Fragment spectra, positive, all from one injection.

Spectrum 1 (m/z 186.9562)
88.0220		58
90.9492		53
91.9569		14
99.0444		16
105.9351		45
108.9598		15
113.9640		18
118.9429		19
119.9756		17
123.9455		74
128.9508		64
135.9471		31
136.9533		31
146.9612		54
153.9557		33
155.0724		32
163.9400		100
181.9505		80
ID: Reads as inorganic or metal-containing ion. Estimated probability 0.80. It comes off at 81 s.

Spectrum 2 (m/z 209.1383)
89.0602		60 [C4H9O2+]
90.0646		3
103.0757		100 [C5H11O2+ (*CCOCCOC)]
104.0803		7
133.0859		22
147.1035		5 [C7H15O3+ (*CCOCCOCCOC)]
149.0710		13
150.0745		5
185.9283		3
187.9194		4
191.0814		16
192.0814		9
192.0872		9
200.9184		7
203.9382		11
209.1385		8 [C9H21O5+ (precursor)]
ID: Likely COCCOCCOCCOCCO (C9H20O5, [M+H]+). Likely class: Organooxygen compounds. Estimated probability 0.73. It comes off at 81 s.
Chance of each structure for C9H20O5 [M+H]+: COCCOCCOCCOCCO 0.73; something else 0.27

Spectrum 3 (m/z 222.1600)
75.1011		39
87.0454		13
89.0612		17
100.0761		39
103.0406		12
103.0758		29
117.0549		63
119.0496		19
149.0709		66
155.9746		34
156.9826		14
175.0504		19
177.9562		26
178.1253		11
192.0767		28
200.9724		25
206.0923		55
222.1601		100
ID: Ion C12H20N3O+, likely [M+H]+ of C12H19N3O; structure open. Some main peaks are unassigned, so the spectrum may be mixed. It comes off at 82 s.

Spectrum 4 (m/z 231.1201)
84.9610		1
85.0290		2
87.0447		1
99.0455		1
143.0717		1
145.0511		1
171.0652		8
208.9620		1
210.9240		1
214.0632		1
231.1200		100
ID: Composition C9H20NaO5+; not identified further. This ion alone may not settle the call. It comes off at 82 s.

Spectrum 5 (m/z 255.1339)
89.0602		21 [C4H9O2+]
107.0706		19 [C4H11O3+]
121.0763		5 [C7H9N2+]
140.0680		5
149.0709		100 [C8H9N2O+]
150.0745		11
167.0814		5 [C8H11N2O2+ (C4H8O2 lost)]
193.0972		35 [C10H13N2O2+ (C2H6O2 lost)]
194.1008		5
213.9218		4
ID: Tentatively Cc1ccc(NC(=O)OCCOCCO)cc1N or a related isomer (C12H18N2O4, [M+H]+). Estimated probability 0.51. It comes off at 82 s.
Chance of each structure for C12H18N2O4 [M+H]+: Cc1ccc(NC(=O)OCCOCCO)cc1N 0.39; Cc1ccc(N)cc1NC(=O)OCCOCCO 0.21; Cc1c(N)cccc1NC(=O)OCCOCCO 0.15; something else 0.25

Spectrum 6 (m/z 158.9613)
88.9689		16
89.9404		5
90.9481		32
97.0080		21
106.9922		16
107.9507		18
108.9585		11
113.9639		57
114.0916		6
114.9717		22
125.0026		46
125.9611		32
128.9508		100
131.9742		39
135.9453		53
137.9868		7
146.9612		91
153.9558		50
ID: Reads as inorganic or metal-containing ion. Estimated probability 0.80. It comes off at 82 s.

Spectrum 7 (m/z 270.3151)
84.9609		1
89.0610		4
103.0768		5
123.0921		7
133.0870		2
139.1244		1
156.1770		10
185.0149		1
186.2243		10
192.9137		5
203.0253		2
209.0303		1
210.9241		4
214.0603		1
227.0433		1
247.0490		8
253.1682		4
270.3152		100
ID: Tentative composition C18H40N+. This scan alone may not settle the call. It comes off at 83 s.

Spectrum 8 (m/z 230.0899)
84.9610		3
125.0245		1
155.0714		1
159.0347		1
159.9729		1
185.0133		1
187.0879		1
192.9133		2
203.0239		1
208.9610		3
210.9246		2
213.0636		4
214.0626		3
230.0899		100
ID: Composition C10H13N3NaO2+; not identified further. This ion alone may not settle the call. It comes off at 83 s.

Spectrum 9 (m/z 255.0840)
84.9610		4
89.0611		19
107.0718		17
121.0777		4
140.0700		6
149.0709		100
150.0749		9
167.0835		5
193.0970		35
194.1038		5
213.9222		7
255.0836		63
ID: Tentative composition C10H16NaO6+. This ion alone may not settle the call. Some main peaks are unassigned, so the spectrum may be mixed. It comes off at 84 s.

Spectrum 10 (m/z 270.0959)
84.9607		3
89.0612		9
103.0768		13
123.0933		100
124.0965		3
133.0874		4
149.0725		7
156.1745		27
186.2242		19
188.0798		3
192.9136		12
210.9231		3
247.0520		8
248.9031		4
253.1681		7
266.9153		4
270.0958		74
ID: Fragments with one fitting formula: 123.0933 C7H11N2+, 89.0612 C4H9O2+. It comes off at 85 s.

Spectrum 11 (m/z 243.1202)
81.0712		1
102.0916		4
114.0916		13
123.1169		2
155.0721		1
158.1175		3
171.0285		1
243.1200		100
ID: Composition C10H20NaO5+; not identified further. This ion alone may not settle the call. It comes off at 89 s.

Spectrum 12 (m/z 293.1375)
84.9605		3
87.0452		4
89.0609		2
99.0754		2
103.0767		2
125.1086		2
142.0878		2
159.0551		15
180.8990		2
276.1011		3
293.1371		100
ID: Tentative composition C15H18N4NaO+. This ion alone may not settle the call. It comes off at 90 s.

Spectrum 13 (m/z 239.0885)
84.9610		4
87.0454		4 [C4H7O2+]
89.0602		53 [C4H9O2+]
90.0648		5
125.0169		9
133.0859		54
134.0911		6
135.0570		4
177.1140		2
178.0610		10
193.9481		2
194.9435		12
195.1254		4
217.9593		8
221.0703		4
221.1381		22
222.1450		3
239.0885		100 [C10H16NaO5+ (precursor)]
ID: [M+Na]+ of C10H16O5; best candidate, uncertain: Lactone G (AA-DEG), O=C1CCCCC(=O)OCCOCCO1. This ion alone may not settle the call. Estimated probability 0.58. It comes off at 93 s.

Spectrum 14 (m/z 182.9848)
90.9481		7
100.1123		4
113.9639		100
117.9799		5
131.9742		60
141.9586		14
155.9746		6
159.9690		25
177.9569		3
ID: Reads as inorganic or metal-containing ion. Estimated probability 0.80. It comes off at 93 s.

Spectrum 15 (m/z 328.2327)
87.0454		3
89.0602		80 [C4H9O2+]
90.0641		4
103.0402		10 [C4H7O3+]
133.0859		59
134.0905		3
177.1147		20
239.1545		3
283.1470		5
283.1750		100 [C12H27O7+ (C2H7N lost)]
284.1832		17
306.8933		3
328.2375		11 [C14H34NO7+ (precursor)]
ID: [M+NH4]+ of C14H30O7; best candidate, uncertain: CCOCCOCCOCCOCCOCCOCCO. Likely class: Organooxygen compounds. Estimated probability 0.61. It comes off at 94 s.
Chance of each structure for C14H30O7 [M+NH4]+: CCOCCOCCOCCOCCOCCOCCO 0.61; something else 0.39

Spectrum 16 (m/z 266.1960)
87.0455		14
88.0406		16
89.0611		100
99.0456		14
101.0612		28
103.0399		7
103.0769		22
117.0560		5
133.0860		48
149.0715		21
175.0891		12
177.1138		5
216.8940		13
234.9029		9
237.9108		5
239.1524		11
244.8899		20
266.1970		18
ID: Fragments with one fitting formula: 89.0611 C4H9O2+. Tentative formulas, best first: C12H28NO5+ (62% of fragment height). It comes off at 96 s.

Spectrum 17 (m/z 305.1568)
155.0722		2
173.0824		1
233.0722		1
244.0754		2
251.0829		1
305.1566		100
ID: Tentative composition C12H26NaO7+. This scan alone may not settle the call. It comes off at 96 s.

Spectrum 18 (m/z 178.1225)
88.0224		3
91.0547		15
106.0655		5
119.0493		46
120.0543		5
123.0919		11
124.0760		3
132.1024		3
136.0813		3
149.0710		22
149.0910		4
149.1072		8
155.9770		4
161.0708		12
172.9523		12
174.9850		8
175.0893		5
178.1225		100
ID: Ion C11H16NO+, likely [M+H]+ of C11H15NO; structure open. It comes off at 97 s.

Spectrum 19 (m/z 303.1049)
155.0712		2
163.9603		1
173.0830		1 [C8H13O4+]
187.0603		1 [C8H11O5+]
201.0759		1
207.0562		1
214.0621		1
215.0541		1
216.1167		1
226.8963		1
231.0880		4 [C10H15O6+ (CH5NaO2 lost)]
233.0724		1
251.0838		1
253.8842		2
259.0815		1
303.1049		100 [C11H20NaO8+ (precursor)]
ID: Tentative composition C11H20NaO8+. Estimated probability 0.55. It comes off at 97 s.

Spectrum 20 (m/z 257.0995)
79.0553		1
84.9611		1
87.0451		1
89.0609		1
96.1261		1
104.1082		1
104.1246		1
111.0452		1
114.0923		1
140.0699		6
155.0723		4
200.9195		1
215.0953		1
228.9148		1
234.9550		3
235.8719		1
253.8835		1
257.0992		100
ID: Composition C10H18NaO6+; not identified further. This ion alone may not settle the call. It comes off at 98 s.

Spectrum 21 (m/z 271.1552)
89.0602		34
90.0645		4
103.0757		48
104.0803		7
106.0655		4
108.0685		5
123.0918		100 [C7H11N2+]
124.0952		9
125.1090		4 [C7H13N2+]
133.0859		19
134.0910		3
147.1015		14
149.0711		5 [C8H9N2O+]
156.1767		5
177.1123		4
253.1643		26
254.1675		10
ID: Ion C15H19N4O+, likely [M+H]+ of C15H18N4O; structure open. Estimated probability 0.77. It comes off at 100 s.
Chance of each structure for C15H18N4O [M+H]+: 1,3-bis(5-amino-2-methylphenyl)urea, Cc1ccc(N)cc1NC(=O)Nc1cc(N)ccc1C 0.34; 1,3-bis(3-amino-4-methylphenyl)urea, Cc1ccc(NC(=O)Nc2ccc(C)c(N)c2)cc1N 0.12; 1,3-bis(3-amino-2-methylphenyl)urea, Cc1c(N)cccc1NC(=O)Nc1cccc(N)c1C 0.05; something else 0.49

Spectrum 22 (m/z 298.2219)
87.0445		17 [C4H7O2+]
89.0602		65 [C4H9O2+]
103.0393		46 [C4H7O3+]
103.0757		75 [C5H11O2+]
109.0774		11
117.0564		16 [C5H9O3+]
123.0933		23
133.0876		63
147.1035		27 [C7H15O3+]
149.0710		13
150.0763		8 [C5H12NO4+]
177.1151		11
253.1380		9
253.1642		100 [C11H25O6+ (C2H7N lost)]
254.1719		14
263.1165		22
283.1761		13
298.2215		21 [C13H32NO6+ (precursor)]
ID: Tentative composition C13H32NO6+. Estimated probability 0.57. It comes off at 100 s.

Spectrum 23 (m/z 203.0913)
83.0497		39 [C5H7O+]
84.0531		3
101.0601		86 [C5H9O2+]
102.0632		6
111.0443		100 [C6H7O2+ (C3H8O3 lost)]
112.0476		8
123.0806		7 [C8H11O+ (CH4O4 lost)]
129.0547		98 [C6H9O3+ (C3H6O2 lost)]
130.0579		8
139.0752		4 [C8H11O2+ (CH2O2 + H2O lost)]
147.0651		35 [C6H11O4+ (C3H4O lost)]
157.0858		6 [C8H13O3+ (CH2O2 lost)]
187.0500		7
203.0912		71 [C9H15O5+ (precursor)]
ID: Ion C9H15O5+, likely [M+H]+ of C9H14O5; structure open. Estimated probability 0.72. It comes off at 100 s.
Chance of each structure: 6-(2,3-dihydroxypropoxy)-6-oxohexanoic acid, O=C(O)CCCCC(=O)OCC(O)CO as [M+H-H2O]+ 0.09; 6-(oxiran-2-ylmethoxy)-6-oxohexanoic acid, O=C(O)CCCCC(=O)OCC1CO1 as [M+H]+ 0.03; O=C1CCCCC(=O)OCC(O)CO1 as [M+H]+ (in silico) 0.03; something else 0.85

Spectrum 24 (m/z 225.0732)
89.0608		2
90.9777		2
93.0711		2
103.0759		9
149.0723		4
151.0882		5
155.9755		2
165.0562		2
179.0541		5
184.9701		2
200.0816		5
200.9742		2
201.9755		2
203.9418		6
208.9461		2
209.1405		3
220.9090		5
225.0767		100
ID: Fragments with one fitting formula: 93.0711 C7H9+, 89.0608 C4H9O2+. It comes off at 101 s.

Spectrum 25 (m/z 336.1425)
145.0754		2
163.0294		1
177.0461		2
188.0819		2
195.0560		1
207.0569		1 [C13H7N2O+]
214.0586		10 [C9H9N3NaO2+]
215.0646		1
221.0691		3
233.0730		2 [C15H9N2O+]
247.0849		4
251.0839		1 [C15H11N2O2+ (CH8N3Na lost)]
265.0953		2
291.0800		1
291.1111		17
292.1203		2
319.1159		3 [C16H16N4NaO2+ (NH3 lost)]
336.1427		100 [C16H19N5NaO2+ (precursor)]
ID: Tentative composition C16H19N5NaO2+. This scan alone may not settle the call. Estimated probability 0.71. It comes off at 106 s.

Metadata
Source: Homo sapiens
Instrument: Q Exactive
Study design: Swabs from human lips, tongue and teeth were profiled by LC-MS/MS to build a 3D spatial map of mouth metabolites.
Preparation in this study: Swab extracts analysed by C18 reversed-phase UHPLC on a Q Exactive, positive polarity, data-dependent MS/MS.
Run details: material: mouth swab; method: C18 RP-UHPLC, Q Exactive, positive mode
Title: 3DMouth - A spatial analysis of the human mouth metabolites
